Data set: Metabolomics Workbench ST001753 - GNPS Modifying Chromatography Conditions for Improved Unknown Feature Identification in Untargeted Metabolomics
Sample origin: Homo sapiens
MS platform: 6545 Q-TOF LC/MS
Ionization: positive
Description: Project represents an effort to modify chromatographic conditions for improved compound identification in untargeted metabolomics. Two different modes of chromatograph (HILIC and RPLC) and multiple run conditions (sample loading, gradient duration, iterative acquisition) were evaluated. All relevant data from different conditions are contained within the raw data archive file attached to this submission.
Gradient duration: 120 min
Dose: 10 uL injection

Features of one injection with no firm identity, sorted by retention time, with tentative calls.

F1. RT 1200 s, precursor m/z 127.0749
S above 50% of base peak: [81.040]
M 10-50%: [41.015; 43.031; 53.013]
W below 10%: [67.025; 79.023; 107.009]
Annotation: Best ion formula, uncertain: C7H11O2+. A better scan would help confirm this. Some main peaks are unassigned, so the spectrum may be mixed.

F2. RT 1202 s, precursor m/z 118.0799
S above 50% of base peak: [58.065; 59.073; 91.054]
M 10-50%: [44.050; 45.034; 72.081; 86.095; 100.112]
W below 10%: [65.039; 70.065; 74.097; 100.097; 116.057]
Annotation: Small ions: 65.039 C5H5+.

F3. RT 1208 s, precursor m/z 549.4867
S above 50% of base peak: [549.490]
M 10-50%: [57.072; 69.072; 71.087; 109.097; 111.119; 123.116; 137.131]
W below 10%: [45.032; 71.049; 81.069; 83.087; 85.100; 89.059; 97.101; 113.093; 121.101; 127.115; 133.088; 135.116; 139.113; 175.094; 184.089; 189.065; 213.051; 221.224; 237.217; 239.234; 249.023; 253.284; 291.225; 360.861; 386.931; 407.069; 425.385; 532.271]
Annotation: Best ion formula, uncertain: C35H65O4+. A better scan would help confirm this.

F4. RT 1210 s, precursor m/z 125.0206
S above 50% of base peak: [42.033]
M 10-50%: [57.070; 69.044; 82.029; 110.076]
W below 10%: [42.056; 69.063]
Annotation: The ion is C4H6NaO3+. Another ion of the same compound would help confirm this. Some main peaks are unassigned, so the spectrum may be mixed.

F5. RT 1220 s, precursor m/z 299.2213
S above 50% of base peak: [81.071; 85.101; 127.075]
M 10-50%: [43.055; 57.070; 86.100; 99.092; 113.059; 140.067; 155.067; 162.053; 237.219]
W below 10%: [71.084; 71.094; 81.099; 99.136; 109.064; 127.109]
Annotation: Likely formula C17H30O4 ([M+H]+, ion C17H31O4+). Likely class: Carboxylic acids and derivatives. Estimated probability 0.80.
Peak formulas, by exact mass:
127.075 C7H11O2+
113.059 C6H9O2+
85.101 C6H13+
81.071 C6H9+
57.070 C4H9+
43.055 C3H7+
Candidates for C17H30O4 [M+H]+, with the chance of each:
2-(7-methyloctoxycarbonyl)cyclohexane-1-carboxylic acid, CC(C)CCCCCCOC(=O)C1CCCCC1C(=O)O (in silico), p=0.11
Mono-isononyl-cyclohexane-1,2-dicarboxylate, CCCCC(C)CCCOC(=O)C1CCCCC1C(=O)O, p=0.10
other, p=0.79

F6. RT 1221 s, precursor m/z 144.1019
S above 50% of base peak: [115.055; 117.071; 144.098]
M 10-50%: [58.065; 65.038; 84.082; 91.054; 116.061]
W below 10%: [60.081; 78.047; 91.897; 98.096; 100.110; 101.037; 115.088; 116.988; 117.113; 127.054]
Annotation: Best ion formula, uncertain: C7H14NO2+.

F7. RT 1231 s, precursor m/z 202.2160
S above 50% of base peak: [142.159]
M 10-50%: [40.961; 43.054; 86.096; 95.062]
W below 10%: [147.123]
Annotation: Likely formula C12H27NO ([M+H]+, ion C12H28NO+). Estimated probability 0.73.
Peak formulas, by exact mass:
142.159 C9H20N+
86.096 C5H12N+
43.054 C3H7+

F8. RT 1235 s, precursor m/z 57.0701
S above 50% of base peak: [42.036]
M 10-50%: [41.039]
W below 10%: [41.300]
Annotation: Best ion formula, uncertain: C4H9+. Possibly formed in the source. Some main peaks are unassigned, so the spectrum may be mixed.

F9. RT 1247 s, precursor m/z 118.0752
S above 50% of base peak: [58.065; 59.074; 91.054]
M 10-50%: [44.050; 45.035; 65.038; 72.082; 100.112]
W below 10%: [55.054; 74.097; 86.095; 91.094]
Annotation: Small ions: 58.065 C3H8N+, 45.035 C2H5O+, 44.050 C2H6N+.

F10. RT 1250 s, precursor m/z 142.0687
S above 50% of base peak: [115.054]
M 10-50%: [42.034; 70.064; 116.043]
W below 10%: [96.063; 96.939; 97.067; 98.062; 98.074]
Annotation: Small ions: 70.064 C4H8N+, 42.034 C2H4N+.

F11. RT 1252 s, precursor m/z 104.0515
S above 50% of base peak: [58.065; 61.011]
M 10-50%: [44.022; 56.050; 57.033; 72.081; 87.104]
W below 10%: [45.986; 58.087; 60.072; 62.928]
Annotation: Small ions: 58.065 C3H8N+, 56.050 C3H6N+.

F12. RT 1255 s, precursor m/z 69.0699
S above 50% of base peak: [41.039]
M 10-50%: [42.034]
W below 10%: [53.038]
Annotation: Best ion formula, uncertain: C5H9+. Estimated probability 0.88.
Peak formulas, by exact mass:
41.039 C3H5+
Candidates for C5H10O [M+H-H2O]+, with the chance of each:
2-methyl-3-buten-2-ol, C=CC(C)(C)O, p=0.21
PRENOL, CC(C)=CCO, p=0.04
other, p=0.75

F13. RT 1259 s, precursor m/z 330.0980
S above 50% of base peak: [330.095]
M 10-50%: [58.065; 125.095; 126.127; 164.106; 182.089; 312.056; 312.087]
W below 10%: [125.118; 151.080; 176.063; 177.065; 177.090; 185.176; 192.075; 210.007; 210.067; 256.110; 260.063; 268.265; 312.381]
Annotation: Mass differences fit H2O to 312.087. Small ions: 126.127 C8H16N+, 58.065 C3H8N+.

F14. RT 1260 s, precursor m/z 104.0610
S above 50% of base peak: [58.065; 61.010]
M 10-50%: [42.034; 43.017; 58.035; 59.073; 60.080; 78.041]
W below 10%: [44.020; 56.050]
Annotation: Not annotated.

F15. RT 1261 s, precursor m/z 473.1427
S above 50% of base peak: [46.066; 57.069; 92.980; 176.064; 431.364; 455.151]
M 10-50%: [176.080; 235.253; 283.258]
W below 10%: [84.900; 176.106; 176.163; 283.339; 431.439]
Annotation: Small ions: 57.069 C4H9+, 46.066 C2H8N+.

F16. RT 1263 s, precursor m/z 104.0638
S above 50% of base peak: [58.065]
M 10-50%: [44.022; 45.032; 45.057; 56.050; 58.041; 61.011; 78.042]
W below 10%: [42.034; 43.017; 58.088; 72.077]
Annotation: No confident match or formula.
